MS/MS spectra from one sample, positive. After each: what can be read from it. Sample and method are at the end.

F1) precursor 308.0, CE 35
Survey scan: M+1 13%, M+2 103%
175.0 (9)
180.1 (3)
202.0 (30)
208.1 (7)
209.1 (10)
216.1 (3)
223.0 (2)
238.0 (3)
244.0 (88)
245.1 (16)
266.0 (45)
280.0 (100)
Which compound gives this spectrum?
Reads as inorganic or metal-containing ion. A better scan would help confirm this. It comes off at 1.7 min.

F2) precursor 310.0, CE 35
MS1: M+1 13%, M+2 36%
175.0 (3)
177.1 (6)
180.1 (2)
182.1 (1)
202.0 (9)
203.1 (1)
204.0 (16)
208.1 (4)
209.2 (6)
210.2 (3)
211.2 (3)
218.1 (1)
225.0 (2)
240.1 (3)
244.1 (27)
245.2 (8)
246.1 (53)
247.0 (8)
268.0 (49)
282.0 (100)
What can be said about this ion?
Reads as inorganic or metal-containing ion. A better scan would help confirm this. It comes off at 1.7 min.

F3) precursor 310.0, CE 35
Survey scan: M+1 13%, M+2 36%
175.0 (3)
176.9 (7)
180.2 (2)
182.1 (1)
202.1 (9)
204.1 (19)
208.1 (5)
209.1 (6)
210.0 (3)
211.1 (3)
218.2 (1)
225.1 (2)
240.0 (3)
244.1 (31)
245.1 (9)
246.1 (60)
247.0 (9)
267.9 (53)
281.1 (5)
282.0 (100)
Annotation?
Reads as inorganic or metal-containing ion. A better scan would help confirm this. It comes off at 1.7 min.

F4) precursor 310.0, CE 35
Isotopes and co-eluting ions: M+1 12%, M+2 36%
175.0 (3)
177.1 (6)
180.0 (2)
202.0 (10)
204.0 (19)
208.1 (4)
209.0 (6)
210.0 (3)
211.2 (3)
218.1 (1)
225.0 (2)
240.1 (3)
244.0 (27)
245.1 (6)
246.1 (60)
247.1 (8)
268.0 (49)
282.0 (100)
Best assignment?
Reads as inorganic or metal-containing ion. A better scan would help confirm this. It comes off at 1.7 min.

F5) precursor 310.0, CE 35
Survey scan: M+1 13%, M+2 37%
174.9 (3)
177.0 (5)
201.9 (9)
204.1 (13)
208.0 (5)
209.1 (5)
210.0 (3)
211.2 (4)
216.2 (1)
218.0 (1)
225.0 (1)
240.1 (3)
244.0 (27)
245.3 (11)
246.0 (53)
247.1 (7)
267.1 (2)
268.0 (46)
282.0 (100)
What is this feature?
Reads as inorganic or metal-containing ion. A better scan would help confirm this. It comes off at 1.7 min.

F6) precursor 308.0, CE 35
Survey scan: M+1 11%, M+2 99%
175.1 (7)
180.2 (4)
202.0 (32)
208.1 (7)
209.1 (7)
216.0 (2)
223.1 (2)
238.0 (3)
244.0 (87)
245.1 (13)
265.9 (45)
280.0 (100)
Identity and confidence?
Reads as inorganic or metal-containing ion. A better scan would help confirm this. It comes off at 1.7 min.

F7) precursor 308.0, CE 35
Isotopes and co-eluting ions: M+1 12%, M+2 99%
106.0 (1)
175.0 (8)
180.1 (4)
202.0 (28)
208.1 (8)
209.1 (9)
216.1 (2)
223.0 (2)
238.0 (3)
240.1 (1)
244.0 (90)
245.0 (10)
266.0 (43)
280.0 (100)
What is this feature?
Reads as inorganic or metal-containing ion. A better scan would help confirm this. It comes off at 1.7 min.

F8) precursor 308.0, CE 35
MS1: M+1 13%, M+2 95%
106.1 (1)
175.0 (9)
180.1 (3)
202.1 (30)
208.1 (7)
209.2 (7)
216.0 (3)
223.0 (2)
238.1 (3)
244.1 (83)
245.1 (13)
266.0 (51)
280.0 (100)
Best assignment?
Reads as inorganic or metal-containing ion. A better scan would help confirm this. It comes off at 1.7 min.

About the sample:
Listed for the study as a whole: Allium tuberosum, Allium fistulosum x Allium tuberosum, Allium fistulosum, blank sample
Instrument: LTQ-FT (Thermo Fisher Scientific)
Run details: tissue: leaf; organism: Allium tuberosum; cultivar: Kinumidori
Title: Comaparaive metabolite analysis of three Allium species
